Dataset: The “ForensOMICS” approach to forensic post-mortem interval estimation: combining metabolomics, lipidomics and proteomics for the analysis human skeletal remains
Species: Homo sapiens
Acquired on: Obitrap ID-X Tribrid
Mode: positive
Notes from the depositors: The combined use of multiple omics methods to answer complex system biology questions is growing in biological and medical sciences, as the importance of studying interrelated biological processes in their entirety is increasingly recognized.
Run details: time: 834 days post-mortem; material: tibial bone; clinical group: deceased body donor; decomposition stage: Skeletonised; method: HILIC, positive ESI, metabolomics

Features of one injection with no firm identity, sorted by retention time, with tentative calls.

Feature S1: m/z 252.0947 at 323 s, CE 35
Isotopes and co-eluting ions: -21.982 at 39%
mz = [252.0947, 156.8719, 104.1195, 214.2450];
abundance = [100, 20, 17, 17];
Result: Best ion formula, uncertain: C9H15N3NaO4+. This ion alone may not settle the call.

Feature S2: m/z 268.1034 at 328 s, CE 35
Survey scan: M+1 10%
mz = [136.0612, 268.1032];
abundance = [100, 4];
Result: Tentatively Adenosine, Nc1ncnc2c1ncn2C1OC(CO)C(O)C1O or a related isomer (C10H13N5O4, [M+H]+). A better scan would help confirm this.
Peak formulas, by exact mass: 268.1032 C10H14N5O4+ (precursor); 136.0612 C5H6N5+
Ranked candidates for C10H13N5O4 [M+H]+: Adenosine, Nc1ncnc2c1ncn2C1OC(CO)C(O)C1O: 39%; 2-(hydroxymethyl)-5-(2-imino-1H-purin-9-yl)oxolane-3,4-diol, N=c1nc2c(c[nH]1)ncn2C1OC(CO)C(O)C1O: 4%; something else: 57%

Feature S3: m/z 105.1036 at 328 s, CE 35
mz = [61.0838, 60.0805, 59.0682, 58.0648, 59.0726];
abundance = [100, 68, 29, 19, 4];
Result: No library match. No formula scored well. The spectrum may be mixed.

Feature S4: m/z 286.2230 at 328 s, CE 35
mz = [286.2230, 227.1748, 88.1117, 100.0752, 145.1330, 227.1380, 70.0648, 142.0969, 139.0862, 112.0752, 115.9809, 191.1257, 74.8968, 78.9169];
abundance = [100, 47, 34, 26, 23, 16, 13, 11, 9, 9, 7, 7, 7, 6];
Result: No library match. No formula scored well.

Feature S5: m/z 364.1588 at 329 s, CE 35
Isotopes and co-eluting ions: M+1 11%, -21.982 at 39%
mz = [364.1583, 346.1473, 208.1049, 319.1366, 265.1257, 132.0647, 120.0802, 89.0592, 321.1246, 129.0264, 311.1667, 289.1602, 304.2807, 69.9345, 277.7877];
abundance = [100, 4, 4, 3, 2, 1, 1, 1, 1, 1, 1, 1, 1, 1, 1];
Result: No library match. No formula scored well. Losses from the precursor: H2O to 346.1473, CH3NO to 319.1366.

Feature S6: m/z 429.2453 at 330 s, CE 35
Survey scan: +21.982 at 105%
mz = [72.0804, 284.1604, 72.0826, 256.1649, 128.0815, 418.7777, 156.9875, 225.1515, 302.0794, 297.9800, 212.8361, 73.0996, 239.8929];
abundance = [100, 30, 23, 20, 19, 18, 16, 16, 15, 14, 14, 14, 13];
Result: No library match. No formula scored well.

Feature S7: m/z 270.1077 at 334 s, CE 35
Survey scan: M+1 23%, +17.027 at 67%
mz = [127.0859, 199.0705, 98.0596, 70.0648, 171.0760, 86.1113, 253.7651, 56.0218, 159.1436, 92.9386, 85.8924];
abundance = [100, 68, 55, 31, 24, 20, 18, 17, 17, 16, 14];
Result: Best ion formula, uncertain: C11H16N3O5+.
Peak formulas, by exact mass: 199.0705 C8H11N2O4+ loss of C3H5NO; 171.0760 C7H11N2O3+ loss of C4H5NO2; 127.0859 C6H11N2O+; 98.0596 C5H8NO+; 70.0648 C4H8N+

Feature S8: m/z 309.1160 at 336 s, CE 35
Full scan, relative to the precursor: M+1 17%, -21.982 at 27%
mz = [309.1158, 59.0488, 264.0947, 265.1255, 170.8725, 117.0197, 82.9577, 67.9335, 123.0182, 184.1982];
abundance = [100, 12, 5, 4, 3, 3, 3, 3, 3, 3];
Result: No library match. No formula scored well. Losses from the precursor: CO2 to 265.1255, CH3NO to 264.0947.

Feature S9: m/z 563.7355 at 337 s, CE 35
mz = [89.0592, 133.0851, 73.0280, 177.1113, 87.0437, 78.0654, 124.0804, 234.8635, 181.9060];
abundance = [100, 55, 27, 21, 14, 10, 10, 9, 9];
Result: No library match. No formula scored well. The spectrum may be mixed.

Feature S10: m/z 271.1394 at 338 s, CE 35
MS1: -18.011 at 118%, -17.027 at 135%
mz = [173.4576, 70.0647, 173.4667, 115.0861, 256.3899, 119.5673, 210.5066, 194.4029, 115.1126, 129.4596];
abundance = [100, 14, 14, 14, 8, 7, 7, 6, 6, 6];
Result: Ion C11H19N4O4+, likely [M+H]+ of C11H18N4O4; structure open. Some main peaks are unassigned, so the spectrum may be mixed.

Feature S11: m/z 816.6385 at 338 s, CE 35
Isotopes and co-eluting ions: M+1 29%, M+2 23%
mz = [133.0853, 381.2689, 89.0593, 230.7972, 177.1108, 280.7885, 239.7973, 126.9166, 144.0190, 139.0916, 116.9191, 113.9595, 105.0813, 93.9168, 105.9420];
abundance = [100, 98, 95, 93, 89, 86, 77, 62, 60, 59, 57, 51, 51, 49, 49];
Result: Best ion formula, uncertain: C42H90NO13+. Some main peaks are unassigned, so the spectrum may be mixed.

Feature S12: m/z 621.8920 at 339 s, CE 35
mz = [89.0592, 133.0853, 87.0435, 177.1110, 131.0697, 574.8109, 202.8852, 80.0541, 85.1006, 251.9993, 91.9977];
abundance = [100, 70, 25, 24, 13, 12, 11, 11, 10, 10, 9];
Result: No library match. No formula scored well. The spectrum may be mixed.

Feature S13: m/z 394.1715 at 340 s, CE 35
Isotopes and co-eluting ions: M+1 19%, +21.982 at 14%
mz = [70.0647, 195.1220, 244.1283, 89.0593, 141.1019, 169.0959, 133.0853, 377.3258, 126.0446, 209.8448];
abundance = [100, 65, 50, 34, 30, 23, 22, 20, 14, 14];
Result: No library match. No formula scored well.

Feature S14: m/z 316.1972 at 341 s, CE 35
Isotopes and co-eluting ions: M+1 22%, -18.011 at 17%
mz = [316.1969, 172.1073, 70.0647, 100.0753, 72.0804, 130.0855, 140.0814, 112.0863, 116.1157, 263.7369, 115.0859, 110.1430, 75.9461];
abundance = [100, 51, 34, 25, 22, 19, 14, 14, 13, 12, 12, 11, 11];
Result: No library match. No formula scored well.

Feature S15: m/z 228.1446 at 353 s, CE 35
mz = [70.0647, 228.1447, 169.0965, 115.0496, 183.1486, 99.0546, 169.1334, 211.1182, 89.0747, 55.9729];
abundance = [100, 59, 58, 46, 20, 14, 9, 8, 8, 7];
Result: Best ion formula, uncertain: C9H18N5O2+. This ion alone may not settle the call. The spectrum may be mixed.
Peak formulas, by exact mass: 228.1447 C9H18N5O2+ (precursor); 211.1182 C9H15N4O2+ loss of NH3; 169.0965 C8H13N2O2+ loss of CH5N3; 115.0496 C4H7N2O2+; 99.0546 C4H7N2O+; 70.0647 C4H8N+

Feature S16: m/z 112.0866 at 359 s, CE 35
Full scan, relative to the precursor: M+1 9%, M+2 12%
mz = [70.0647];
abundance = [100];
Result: Ion C5H10N3+, likely [M+H]+ of C5H9N3; structure open. A better scan would help confirm this.
Peak formulas, by exact mass: 70.0647 C4H8N+ loss of CH2N2
Ranked candidates for C5H9N3 [M+H]+: 2,5-dihydropyrrole-1-carboximidamide, N=C(N)N1CC=CC1: 27%; pyrrolidin-2-ylcyanamide, N#CNC1CCCN1: 15%; something else: 58%

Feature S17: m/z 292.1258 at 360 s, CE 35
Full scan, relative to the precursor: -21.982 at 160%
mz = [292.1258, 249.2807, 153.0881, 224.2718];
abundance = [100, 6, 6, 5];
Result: Composition C12H19N3NaO4+; not identified further. This ion alone may not settle the call.

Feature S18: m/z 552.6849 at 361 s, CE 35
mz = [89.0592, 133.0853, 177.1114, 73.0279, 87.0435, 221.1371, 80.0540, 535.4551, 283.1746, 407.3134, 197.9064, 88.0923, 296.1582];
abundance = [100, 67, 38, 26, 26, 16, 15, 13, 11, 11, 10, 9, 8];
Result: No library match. No formula scored well. The spectrum may be mixed.

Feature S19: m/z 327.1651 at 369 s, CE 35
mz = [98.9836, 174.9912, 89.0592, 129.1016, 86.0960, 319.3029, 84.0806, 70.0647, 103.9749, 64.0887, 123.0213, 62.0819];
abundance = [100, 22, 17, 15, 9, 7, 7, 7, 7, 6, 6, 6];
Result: Best ion formula, uncertain: C14H23N4O5+. This ion alone may not settle the call. Some main peaks are unassigned, so the spectrum may be mixed. The spectrum may be mixed.
